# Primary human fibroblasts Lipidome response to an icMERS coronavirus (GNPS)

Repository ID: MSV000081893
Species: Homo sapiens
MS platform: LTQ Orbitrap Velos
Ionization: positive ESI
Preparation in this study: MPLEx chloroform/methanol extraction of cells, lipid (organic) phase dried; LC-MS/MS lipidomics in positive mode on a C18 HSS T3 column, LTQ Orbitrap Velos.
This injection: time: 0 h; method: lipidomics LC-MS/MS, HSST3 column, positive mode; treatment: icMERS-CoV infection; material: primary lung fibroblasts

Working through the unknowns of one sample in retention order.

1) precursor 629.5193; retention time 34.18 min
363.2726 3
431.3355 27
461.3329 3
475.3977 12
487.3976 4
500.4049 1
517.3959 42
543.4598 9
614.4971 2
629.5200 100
Likely inorganic or metal-containing ion. A better scan would help confirm this.

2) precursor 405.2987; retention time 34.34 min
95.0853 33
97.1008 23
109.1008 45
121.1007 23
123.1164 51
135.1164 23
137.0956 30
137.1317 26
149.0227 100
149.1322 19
Fragment formulas: 149.0227 C8H5O3+, 123.1164 C9H15+, 109.1008 C8H13+, 95.0853 C7H11+. Likely formula C25H40O4 ([M+H]+, ion C25H41O4+).

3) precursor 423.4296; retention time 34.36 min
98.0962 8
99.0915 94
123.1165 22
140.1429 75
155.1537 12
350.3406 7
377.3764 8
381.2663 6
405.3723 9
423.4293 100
Assigned ions: 140.1429 C9H18N+, 99.0915 C5H11N2+. Likely formula C27H54N2O ([M+H]+, ion C27H55N2O+).
Candidates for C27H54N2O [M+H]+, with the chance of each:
N-(2,2,6,6-tetramethylpiperidin-4-yl)octadecanamide, CCCCCCCCCCCCCCCCCC(=O)NC1CC(C)(C)NC(C)(C)C1: 46%
none of these: 54%

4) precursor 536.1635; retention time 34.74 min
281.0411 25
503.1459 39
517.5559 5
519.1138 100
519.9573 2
Likely siloxane background ion. A better scan would help confirm this.

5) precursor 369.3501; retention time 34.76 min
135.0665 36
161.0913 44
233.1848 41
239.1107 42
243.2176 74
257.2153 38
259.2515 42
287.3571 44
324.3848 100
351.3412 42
The ion is C27H45+. A better scan would help confirm this. Much of the strong signal is not assigned to this ion.

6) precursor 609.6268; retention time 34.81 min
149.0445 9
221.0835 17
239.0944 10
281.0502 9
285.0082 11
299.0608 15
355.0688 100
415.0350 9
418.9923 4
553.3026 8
Likely siloxane background ion.

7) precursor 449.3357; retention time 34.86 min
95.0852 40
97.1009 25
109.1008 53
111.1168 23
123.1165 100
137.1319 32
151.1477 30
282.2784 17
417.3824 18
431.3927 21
Ranked ion formulas (unconfirmed): C26H45N2O4+, score 0.58. The first would be C26H44N2O4 as [M+H]+. Assuming C26H45N2O4+: fragment formulas: 123.1165 C9H15+, 109.1008 C8H13+. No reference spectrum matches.

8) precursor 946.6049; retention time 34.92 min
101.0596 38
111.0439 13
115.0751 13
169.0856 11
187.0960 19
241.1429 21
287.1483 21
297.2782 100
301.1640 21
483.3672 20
Fragments with one fitting formula: 115.0751 C6H11O2+, 111.0439 C6H7O2+, 101.0596 C5H9O2+. Formula: undetermined. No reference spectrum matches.

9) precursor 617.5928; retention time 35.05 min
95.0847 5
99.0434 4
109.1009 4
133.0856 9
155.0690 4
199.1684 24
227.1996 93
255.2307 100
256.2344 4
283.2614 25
Best ion formula, uncertain: C38H78N2NaO2+. This ion alone may not settle the call.

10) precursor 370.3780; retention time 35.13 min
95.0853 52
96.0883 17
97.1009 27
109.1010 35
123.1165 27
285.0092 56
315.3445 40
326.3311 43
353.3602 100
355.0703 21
Fragments with one fitting formula: 123.1165 C9H15+, 109.1010 C8H13+, 95.0853 C7H11+. Formula: undetermined. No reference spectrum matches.

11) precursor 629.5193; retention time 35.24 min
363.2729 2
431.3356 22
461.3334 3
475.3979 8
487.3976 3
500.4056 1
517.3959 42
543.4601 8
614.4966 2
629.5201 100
Ranked ion formulas (unconfirmed): C34H69N4O6+, score 0.11. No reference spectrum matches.

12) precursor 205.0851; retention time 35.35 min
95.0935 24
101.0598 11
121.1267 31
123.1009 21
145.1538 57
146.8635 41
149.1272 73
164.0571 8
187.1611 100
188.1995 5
The ion is C12H13O3+. A better scan would help confirm this. Much of the strong signal is not assigned to this ion.

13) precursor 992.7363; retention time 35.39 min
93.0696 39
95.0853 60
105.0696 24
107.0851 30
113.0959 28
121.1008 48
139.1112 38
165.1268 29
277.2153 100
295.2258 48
Fragment formulas: 295.2258 C18H31O3+, 277.2153 C18H29O2+, 139.1112 C9H15O+, 121.1008 C9H13+, 95.0853 C7H11+, 93.0696 C7H9+. Best ion formula, uncertain: C57H102NO12+.

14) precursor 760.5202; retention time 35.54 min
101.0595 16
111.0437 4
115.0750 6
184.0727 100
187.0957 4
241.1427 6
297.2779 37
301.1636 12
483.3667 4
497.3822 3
Fragments with one fitting formula: 115.0750 C6H11O2+, 101.0595 C5H9O2+. Formula: undetermined. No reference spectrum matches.

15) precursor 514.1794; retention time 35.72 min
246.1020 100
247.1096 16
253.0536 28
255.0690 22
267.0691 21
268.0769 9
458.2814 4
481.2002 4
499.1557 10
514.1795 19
Ranked ion formulas (unconfirmed): C25H28N3O9+, score 0.61. The first would be C25H27N3O9 as [M+H]+. Assuming C25H28N3O9+: fragments: 268.0769 C7H14N3O8+, 246.1020 C16H12N3+. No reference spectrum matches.
